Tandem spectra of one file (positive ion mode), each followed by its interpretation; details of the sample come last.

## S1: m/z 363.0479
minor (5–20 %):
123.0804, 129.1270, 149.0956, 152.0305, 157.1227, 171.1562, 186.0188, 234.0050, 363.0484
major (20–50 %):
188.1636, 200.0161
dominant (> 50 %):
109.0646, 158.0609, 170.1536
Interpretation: [M+Na]+ of C11H20N2O4S3; best candidate, uncertain: Thujan-3-ol, CC(=O)NC(CSC(S)=NCCCC[S+](C)[O-])C(=O)O. Likely class: Carboxylic acids and derivatives. A better scan would help confirm this. (p = 0.62). It comes off at 147 s.
Ranked candidates for C11H20N2O4S3 [M+Na]+: 0.62 Thujan-3-ol, CC(=O)NC(CSC(S)=NCCCC[S+](C)[O-])C(=O)O | 0.38 none of these
Peaks: 109.0646: C7H9O+ | 123.0804: C8H11O+ | 129.1270: C8H17O+ | 149.0956: C10H13O+ | 152.0305: C5H7NNaO3+ | 157.1227: C9H17O2+ | 158.0609: C5H13NNaOS+ | 170.1536: C10H20NO+ | 200.0161: C6H11NNaOS2+ | 234.0050: C6H13NNaOS3+ | 363.0484: C11H20N2NaO4S3+ precursor

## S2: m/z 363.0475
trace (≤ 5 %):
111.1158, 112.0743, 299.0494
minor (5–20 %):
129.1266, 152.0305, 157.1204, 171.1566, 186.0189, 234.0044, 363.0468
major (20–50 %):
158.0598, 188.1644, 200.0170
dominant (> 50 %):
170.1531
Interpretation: [M+Na]+ of C11H20N2O4S3; best candidate, uncertain: Thujan-3-ol, CC(=O)NC(CSC(S)=NCCCC[S+](C)[O-])C(=O)O. A better scan would help confirm this. (p = 0.57). It comes off at 151 s.
Ranked candidates for C11H20N2O4S3 [M+Na]+: 0.57 Thujan-3-ol, CC(=O)NC(CSC(S)=NCCCC[S+](C)[O-])C(=O)O | 0.43 none of these
Peaks: 111.1158: C8H15+ | 129.1266: C8H17O+ | 152.0305: C5H7NNaO3+ | 170.1531: C10H20NO+ | 200.0170: C6H11NNaOS2+ | 234.0044: C6H13NNaOS3+ | 299.0494: C10H16N2NaO3S2+ (CH4OS lost) | 363.0468: C11H20N2NaO4S3+ precursor

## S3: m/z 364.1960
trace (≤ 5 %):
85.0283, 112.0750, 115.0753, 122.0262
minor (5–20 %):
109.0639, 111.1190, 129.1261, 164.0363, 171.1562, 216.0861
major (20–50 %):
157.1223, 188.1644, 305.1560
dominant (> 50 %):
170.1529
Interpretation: Likely formula C16H29NO8 ([M+H]+, ion C16H30NO8+). (p = 0.89). It comes off at 157 s.
Peaks: 85.0283: C4H5O2+ | 109.0639: C7H9O+ | 112.0750: C6H10NO+ | 115.0753: C6H11O2+ | 129.1261: C8H17O+ | 157.1223: C9H17O2+ | 170.1529: C10H20NO+ | 188.1644: C10H22NO2+ | 216.0861: C9H14NO5+

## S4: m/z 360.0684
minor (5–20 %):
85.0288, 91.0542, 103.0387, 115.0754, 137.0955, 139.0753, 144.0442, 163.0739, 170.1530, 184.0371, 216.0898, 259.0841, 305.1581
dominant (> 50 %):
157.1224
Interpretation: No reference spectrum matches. Formula: undetermined. Mass differences fit C6H8O6 to 184.0371. Fragments with one fitting formula: 157.1224 C9H17O2+, 103.0387 C4H7O3+, 91.0542 C7H7+, 85.0288 C4H5O2+. It comes off at 158 s.

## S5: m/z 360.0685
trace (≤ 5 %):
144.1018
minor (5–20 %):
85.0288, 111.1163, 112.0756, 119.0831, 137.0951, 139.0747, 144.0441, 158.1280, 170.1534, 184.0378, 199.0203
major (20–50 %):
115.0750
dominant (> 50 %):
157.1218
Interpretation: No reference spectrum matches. Formula: undetermined. Fragments with one fitting formula: 111.1163 C8H15+, 85.0288 C4H5O2+. It comes off at 161 s.

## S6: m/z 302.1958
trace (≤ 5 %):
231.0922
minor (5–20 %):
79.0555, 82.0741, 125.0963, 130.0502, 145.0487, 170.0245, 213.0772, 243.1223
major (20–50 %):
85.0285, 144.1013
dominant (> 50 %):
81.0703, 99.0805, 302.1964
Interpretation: Tentative composition C15H28NO5+. (p = 0.87). It comes off at 163 s.
Peaks: 81.0703: C6H9+ | 85.0285: C4H5O2+ | 99.0805: C6H11O+ | 125.0963: C8H13O+ | 130.0502: C5H8NO3+ | 144.1013: C7H14NO2+ | 145.0487: C6H9O4+ | 243.1223: C12H19O5+ (C3H9N lost) | 302.1964: C15H28NO5+ precursor

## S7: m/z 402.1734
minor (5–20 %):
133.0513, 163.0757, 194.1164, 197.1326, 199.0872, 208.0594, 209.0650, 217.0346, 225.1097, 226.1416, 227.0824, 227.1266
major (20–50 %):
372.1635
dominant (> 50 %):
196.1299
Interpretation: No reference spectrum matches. Formula: undetermined. Mass differences fit CH2O to 372.1635, C6H8O6 to 226.1416. It comes off at 163 s.

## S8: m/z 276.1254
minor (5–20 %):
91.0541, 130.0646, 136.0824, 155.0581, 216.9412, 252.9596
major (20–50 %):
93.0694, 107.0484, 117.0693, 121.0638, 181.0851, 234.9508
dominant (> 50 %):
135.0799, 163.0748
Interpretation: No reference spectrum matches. Formula: undetermined. Fragments with one fitting formula: 130.0646 C9H8N+, 117.0693 C9H9+, 93.0694 C7H9+, 91.0541 C7H7+. It comes off at 165 s.

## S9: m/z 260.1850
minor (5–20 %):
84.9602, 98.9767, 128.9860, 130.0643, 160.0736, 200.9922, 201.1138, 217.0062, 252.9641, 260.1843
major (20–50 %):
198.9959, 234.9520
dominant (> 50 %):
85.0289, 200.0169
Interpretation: Tentative composition C13H26NO4+. It comes off at 167 s.

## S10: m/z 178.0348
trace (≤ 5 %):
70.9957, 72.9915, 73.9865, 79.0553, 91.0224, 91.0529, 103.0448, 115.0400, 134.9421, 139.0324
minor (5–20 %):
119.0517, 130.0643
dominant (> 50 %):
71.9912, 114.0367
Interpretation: [M+H]+ of C6H11NOS2, probably sulforaphane, C[S+]([O-])CCCCN=C=S. (p = 0.84). It comes off at 168 s.
Ranked candidates for C6H11NOS2 [M+H]+: 0.84 sulforaphane, C[S+]([O-])CCCCN=C=S | 0.03 1-isothiocyanato-3-methylsulfinylbutane, CC(CCN=C=S)S(C)=O | 0.13 none of these
Peaks: 71.9912: C2H2NS+ | 114.0367: C5H8NS+ (piece *CCCCN=C=S) | 119.0517: C5H11OS+ (piece *CCCC[S+](C)[O-])

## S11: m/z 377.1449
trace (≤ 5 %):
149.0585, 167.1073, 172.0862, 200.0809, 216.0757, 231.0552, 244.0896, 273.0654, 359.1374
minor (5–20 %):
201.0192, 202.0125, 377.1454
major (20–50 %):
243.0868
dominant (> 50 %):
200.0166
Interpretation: [M+H]+ of C17H20N4O6, probably Riboflavin, Cc1cc2nc3c(=O)[nH]c(=O)nc-3n(CC(O)C(O)C(O)CO)c2cc1C. Likely class: Pteridines and derivatives. (p = 0.84). It comes off at 168 s.
Ranked candidates for C17H20N4O6 [M+H]+: 0.84 Riboflavin, Cc1cc2nc3c(=O)[nH]c(=O)nc-3n(CC(O)C(O)C(O)CO)c2cc1C | 0.04 Cc1ccc2c(nc3c(=O)[nH]c(=O)nc-3n2CC(O)C(O)C(O)CO)c1C | 0.12 none of these
Peaks: 149.0585: C9H9O2+ | 172.0862: C10H10N3+ | 200.0166: C5H4N4O5+• | 377.1454: C17H21N4O6+ precursor

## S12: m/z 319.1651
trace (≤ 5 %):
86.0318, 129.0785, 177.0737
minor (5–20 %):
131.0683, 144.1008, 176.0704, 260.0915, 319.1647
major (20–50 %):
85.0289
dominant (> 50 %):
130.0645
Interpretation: [M+H]+ of C17H22N2O4; best candidate, uncertain: C[N+](C)(C)CC(CC(=O)[O-])OC(=O)Cc1c[nH]c2ccccc12. Likely class: Indoles and derivatives. (p = 0.64). It comes off at 170 s.
Ranked candidates for C17H22N2O4 [M+H]+: 0.64 C[N+](C)(C)CC(CC(=O)[O-])OC(=O)Cc1c[nH]c2ccccc12 | 0.36 none of these
Peaks: 85.0289: C4H5O2+ | 130.0645: C9H8N+ | 144.1008: C7H14NO2+ | 176.0704: C10H10NO2+ | 260.0915: C14H14NO4+ (C3H9N lost) | 319.1647: C17H23N2O4+ precursor

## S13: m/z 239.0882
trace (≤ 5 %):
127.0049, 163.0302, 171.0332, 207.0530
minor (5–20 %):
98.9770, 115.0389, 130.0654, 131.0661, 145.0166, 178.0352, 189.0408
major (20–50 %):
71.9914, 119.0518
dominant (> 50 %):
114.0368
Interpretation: Tentative composition C8H19N2O2S2+. (p = 0.79). It comes off at 171 s.
Peaks: 114.0368: C5H8NS+ | 119.0518: C5H11OS+ | 178.0352: C6H12NOS2+ (C2H7NO lost)

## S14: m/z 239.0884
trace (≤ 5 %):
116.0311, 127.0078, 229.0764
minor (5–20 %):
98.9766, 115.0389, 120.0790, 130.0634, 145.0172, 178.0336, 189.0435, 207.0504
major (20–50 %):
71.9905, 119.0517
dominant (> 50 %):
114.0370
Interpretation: Tentative composition C8H19N2O2S2+. (p = 0.79). It comes off at 173 s.
Peaks: 71.9905: C2H2NS+ | 98.9766: C3HNOS+• | 114.0370: C5H8NS+ | 119.0517: C5H11OS+

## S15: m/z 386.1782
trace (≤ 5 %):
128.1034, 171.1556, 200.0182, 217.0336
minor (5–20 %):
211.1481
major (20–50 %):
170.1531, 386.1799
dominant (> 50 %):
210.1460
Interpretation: Tentative composition C16H29NNaO8+. (p = 0.64). It comes off at 174 s.
Peaks: 170.1531: C10H20NO+ | 210.1460: C10H21NNaO2+ | 386.1799: C16H29NNaO8+ precursor

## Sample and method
Source: Homo sapiens
Acquired on: impact
Preparation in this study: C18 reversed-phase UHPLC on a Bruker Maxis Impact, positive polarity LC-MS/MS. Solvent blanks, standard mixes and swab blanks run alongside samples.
Material: Urine
Clinical group: type 1 diabetes
Method: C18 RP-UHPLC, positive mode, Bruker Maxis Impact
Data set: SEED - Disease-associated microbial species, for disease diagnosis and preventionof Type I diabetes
